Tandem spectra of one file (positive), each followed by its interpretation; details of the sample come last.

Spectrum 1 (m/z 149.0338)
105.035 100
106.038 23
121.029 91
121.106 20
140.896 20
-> Tentative composition C7H5N2O2+. This scan alone may not settle the call. tR 378 s.

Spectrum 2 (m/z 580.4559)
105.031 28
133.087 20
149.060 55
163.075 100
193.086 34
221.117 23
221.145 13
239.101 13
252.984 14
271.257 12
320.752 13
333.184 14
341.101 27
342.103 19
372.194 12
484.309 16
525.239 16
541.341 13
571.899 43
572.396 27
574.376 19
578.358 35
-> Tentative composition C34H62NO6+. tR 388 s.

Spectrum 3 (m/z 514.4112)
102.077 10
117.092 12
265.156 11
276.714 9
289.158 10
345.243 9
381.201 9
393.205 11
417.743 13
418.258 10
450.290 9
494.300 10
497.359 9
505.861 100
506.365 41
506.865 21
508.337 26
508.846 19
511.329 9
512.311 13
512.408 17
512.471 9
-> Tentative composition C26H58NO8+. The selected precursor is its M+2 isotope peak. tR 391 s.

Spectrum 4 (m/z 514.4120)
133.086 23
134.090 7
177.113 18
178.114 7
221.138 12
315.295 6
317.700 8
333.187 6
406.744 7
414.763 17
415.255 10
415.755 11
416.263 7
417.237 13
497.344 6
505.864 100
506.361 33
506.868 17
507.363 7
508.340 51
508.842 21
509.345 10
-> Tentative composition C26H58NO8+. The selected precursor is its M+2 isotope peak. tR 396 s.

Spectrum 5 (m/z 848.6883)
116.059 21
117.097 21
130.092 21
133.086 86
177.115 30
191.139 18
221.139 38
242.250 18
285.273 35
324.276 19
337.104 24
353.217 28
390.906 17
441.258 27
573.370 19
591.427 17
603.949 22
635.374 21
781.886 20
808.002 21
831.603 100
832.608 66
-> Tentative composition C46H94N3O10+. Another ion of the same compound would help confirm this. tR 431 s.

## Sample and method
Organism: Homo sapiens
Mass spectrometer: maXis
Run details: material: skin swab
Study: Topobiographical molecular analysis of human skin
